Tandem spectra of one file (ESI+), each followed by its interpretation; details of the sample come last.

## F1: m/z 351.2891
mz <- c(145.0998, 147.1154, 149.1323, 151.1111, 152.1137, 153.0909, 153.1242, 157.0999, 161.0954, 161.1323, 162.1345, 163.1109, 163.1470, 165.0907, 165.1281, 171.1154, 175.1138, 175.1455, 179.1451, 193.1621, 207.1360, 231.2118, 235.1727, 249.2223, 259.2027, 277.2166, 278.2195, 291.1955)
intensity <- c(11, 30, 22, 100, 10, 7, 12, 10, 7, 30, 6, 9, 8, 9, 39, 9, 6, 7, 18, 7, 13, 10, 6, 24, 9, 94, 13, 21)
ann <- c(NA, NA, NA, NA, NA, "C9H13O2+", NA, "C12H13+", "C11H13O+", NA, NA, NA, NA, "C10H13O2+", NA, NA, NA, NA, NA, NA, NA, NA, NA, NA, NA, NA, NA, NA)
What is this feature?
Ion formula probably C22H39O3+. Another ion of the same compound would help confirm this. RT = 208 s

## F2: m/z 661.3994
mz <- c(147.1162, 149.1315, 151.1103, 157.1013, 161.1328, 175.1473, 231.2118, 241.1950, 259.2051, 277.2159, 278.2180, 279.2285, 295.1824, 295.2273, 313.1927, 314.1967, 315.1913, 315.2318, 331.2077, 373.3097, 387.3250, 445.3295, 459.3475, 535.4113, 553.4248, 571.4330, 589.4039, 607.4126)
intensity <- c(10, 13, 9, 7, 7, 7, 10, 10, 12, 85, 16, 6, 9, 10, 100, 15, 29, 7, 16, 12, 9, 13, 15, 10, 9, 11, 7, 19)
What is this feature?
Small ions: 157.1013 C12H13+. Formula: undetermined. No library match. RT = 209 s

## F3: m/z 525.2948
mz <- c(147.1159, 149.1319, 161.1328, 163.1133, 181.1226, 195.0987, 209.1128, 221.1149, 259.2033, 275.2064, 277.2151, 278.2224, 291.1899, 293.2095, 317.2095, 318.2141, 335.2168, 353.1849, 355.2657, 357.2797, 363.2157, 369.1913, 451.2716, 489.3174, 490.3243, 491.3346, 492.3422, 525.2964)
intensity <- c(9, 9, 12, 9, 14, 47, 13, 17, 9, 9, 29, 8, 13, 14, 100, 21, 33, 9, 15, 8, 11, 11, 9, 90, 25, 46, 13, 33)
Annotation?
Neutral losses: HCl to 489.3174. Formula: undetermined. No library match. RT = 210 s

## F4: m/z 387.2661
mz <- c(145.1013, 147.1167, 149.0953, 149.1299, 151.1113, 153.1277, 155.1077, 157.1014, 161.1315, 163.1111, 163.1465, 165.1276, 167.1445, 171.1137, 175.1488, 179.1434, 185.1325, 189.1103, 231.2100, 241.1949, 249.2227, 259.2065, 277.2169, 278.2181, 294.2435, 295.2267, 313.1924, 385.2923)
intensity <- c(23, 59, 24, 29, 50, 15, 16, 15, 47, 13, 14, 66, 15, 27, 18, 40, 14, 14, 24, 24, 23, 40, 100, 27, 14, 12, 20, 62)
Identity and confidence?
Small ions: 157.1014 C12H13+. Formula: undetermined. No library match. RT = 212 s

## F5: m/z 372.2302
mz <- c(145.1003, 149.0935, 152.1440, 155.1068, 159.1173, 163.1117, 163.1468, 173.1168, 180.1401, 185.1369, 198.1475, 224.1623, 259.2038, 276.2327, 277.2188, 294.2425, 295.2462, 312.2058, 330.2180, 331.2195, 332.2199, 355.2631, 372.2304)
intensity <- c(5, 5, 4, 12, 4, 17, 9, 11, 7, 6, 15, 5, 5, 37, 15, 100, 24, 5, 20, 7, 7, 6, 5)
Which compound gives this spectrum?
Neutral losses: C2H2O to 330.2180. Small ions: 155.1068 C9H15O2+. Ranked ion formulas (unconfirmed): C19H35NO4P+ (score 0.23, explains 47%). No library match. RT = 217 s

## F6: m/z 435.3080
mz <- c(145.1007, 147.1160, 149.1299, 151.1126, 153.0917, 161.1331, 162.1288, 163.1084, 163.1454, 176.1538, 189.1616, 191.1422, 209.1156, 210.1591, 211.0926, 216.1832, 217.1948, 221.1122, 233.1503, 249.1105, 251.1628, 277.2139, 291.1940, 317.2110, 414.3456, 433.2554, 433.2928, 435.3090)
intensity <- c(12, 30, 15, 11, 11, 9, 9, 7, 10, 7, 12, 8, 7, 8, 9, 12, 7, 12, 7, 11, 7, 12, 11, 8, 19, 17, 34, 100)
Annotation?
Formula: undetermined. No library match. RT = 222 s

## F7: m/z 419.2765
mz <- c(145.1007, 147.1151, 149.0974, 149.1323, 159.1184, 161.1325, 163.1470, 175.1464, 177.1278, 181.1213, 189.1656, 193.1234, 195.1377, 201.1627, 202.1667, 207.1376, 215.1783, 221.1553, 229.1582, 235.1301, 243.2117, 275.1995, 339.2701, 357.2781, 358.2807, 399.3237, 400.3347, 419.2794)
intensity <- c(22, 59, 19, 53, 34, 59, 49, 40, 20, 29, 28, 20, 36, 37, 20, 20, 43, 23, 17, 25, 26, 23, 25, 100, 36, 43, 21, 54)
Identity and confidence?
Formula: undetermined. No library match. RT = 224 s

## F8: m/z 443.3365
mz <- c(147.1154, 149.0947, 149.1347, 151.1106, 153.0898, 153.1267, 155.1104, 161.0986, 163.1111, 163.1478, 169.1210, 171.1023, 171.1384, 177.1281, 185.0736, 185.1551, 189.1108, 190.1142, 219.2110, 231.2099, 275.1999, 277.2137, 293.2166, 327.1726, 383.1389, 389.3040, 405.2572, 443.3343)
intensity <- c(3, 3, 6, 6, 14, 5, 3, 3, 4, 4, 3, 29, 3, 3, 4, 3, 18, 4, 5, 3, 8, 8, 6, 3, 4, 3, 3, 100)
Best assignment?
Neutral losses: 3 H2O to 389.3040. Small ions: 171.1384 C10H19O2+. Formula: undetermined. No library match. RT = 231 s

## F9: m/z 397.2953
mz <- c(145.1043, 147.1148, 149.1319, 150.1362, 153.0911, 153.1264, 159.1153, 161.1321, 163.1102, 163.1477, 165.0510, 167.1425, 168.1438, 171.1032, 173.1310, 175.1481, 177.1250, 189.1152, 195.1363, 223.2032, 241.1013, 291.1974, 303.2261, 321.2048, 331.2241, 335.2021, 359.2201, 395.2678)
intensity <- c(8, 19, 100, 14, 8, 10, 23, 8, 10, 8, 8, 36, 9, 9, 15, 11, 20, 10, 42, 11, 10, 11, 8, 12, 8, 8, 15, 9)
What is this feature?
Likely formula C23H40O5 ([M+H]+, ion C23H41O5+). RT = 233 s

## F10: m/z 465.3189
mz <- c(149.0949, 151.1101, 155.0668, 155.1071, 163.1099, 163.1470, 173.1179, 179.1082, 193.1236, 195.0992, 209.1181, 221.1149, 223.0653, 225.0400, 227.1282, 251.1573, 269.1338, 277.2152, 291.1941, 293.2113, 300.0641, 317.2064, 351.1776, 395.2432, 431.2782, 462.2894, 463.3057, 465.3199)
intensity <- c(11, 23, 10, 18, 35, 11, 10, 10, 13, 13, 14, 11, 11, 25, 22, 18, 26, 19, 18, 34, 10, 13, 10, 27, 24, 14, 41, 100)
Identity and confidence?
Small ions: 155.1071 C9H15O2+. Formula: undetermined. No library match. RT = 233 s

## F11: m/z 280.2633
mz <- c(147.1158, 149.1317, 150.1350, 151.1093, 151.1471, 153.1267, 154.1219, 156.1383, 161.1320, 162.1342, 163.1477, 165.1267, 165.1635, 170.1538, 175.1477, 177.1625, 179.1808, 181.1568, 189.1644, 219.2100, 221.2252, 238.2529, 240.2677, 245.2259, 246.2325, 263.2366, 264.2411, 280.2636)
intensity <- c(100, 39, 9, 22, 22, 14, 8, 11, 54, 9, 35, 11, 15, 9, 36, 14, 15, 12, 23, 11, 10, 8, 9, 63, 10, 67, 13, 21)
ann <- c(NA, NA, NA, NA, "C11H19+", NA, "C9H16NO+", "C9H18NO+", NA, NA, NA, NA, "C12H21+", "C10H20NO+", NA, "C13H21+", NA, NA, NA, "C16H27+ (C2H7NO lost)", "C16H29+ (C2H5NO lost)", "C16H32N+ (C2H2O lost)", NA, "C18H29+ (H2O + NH3 lost)", NA, "C18H31O+ (NH3 lost)", NA, "precursor")
What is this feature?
Tentatively the lipid FA 18:2 amide (C18H33NO, [M+H]+). RT = 234 s

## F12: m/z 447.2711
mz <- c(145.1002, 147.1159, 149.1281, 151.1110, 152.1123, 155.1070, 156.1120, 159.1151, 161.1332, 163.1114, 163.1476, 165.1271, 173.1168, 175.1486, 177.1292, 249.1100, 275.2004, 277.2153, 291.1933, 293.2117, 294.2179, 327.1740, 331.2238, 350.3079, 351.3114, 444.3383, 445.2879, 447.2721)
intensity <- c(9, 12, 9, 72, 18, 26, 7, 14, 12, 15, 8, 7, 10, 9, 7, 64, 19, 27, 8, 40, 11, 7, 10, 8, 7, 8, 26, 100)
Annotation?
Small ions: 155.1070 C9H15O2+. Formula: undetermined. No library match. RT = 241 s

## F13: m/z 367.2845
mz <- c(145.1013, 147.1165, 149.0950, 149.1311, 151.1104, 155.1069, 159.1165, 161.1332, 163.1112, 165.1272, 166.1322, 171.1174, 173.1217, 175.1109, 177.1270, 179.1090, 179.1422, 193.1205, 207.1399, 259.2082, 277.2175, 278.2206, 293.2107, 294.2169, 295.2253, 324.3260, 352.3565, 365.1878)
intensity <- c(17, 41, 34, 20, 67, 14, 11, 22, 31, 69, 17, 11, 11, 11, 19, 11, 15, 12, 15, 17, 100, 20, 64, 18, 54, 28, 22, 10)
ann <- c(NA, NA, "C10H13O+", NA, NA, "C9H15O2+", NA, NA, NA, NA, NA, "C13H15+", NA, "C12H15O+", "C12H17O+", NA, "C12H19O+", NA, NA, NA, NA, NA, "C18H29O3+ (C4H10O lost)", NA, "C18H31O3+ (C4H8O lost)", NA, NA, NA)
Best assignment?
The ion is C22H39O4+. RT = 247 s

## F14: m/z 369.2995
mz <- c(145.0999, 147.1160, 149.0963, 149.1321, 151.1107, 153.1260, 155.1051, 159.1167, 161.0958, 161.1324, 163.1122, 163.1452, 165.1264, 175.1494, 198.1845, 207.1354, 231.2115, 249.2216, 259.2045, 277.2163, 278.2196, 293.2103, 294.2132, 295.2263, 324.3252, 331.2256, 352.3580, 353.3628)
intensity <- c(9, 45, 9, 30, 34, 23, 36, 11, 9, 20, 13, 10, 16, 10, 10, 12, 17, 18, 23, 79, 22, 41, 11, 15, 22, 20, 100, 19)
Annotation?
Ion formula probably C22H41O4+. Some main peaks are unassigned, so the spectrum may be mixed. RT = 250 s

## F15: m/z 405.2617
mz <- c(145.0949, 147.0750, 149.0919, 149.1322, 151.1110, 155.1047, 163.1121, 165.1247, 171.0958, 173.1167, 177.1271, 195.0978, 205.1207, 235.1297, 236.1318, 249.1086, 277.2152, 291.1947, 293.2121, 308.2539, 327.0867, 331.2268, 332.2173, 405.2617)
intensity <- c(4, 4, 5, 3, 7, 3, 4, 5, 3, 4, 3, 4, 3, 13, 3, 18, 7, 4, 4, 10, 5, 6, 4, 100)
ann <- c(NA, NA, NA, NA, NA, "C7H16NaO2+", NA, NA, NA, "C9H17O3+", "C12H17O+", "C9H16NaO3+", NA, "C12H20NaO3+", NA, "C12H18NaO4+", NA, "C18H27O3+", NA, NA, NA, "C21H31O3+ (CH7NaO2 lost)", NA, "precursor")
Identity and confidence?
Ion formula probably C22H38NaO5+. Another ion of the same compound would help confirm this. RT = 250 s

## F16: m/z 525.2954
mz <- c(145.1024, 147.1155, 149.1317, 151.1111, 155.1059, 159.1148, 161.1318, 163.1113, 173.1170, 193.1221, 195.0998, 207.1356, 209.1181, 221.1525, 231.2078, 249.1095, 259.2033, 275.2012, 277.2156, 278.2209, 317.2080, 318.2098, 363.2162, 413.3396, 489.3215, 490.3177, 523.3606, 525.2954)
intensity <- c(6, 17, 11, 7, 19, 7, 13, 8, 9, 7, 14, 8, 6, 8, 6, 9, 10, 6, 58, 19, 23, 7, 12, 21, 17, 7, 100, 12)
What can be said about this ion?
Small ions: 173.1170 C9H17O3+. Formula: undetermined. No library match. RT = 250 s

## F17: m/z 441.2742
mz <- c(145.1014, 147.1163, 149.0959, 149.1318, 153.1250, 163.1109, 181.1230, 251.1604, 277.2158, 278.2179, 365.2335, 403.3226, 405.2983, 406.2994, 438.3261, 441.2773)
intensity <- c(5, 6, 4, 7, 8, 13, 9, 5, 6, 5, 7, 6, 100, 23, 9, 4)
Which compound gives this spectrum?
Formula: undetermined. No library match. RT = 256 s

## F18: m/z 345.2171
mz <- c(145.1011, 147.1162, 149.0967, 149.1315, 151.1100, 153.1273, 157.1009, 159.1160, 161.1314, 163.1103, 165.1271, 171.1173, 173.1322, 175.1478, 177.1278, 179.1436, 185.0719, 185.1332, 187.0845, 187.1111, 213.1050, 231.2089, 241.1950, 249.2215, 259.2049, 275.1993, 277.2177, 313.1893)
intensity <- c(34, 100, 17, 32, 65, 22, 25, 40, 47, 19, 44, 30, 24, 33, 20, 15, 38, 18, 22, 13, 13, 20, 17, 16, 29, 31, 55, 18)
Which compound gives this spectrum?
Neutral losses: CH4O to 313.1893. Small ions: 173.1322 C13H17+, 171.1173 C13H15+, 157.1009 C12H13+. Formula: undetermined. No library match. RT = 258 s

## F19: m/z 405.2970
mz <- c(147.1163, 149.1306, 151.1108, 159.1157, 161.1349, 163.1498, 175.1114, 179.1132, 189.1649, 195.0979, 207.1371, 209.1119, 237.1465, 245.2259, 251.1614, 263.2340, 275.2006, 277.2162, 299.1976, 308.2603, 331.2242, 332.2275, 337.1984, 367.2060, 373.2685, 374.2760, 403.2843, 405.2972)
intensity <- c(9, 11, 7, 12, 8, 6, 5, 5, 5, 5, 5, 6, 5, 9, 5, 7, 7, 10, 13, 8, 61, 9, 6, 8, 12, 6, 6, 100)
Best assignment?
Formula: undetermined. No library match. RT = 259 s

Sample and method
MS platform: maXis
Preparation in this study: Chemically synthesized acyl ester mixtures; LC-MS/MS on Bruker maXis HD Q-ToF, Kinetex polar C18 column, water/acetonitrile with 0.1% formic acid gradient, positive mode.
Run details: run type: standard; material: synthetic acyl ester mixture with fatty acid C18:2; method: LC-MS/MS, maXis Q-ToF, positive mode
Dataset: Synthetic mixtures of acyl esters
MassIVE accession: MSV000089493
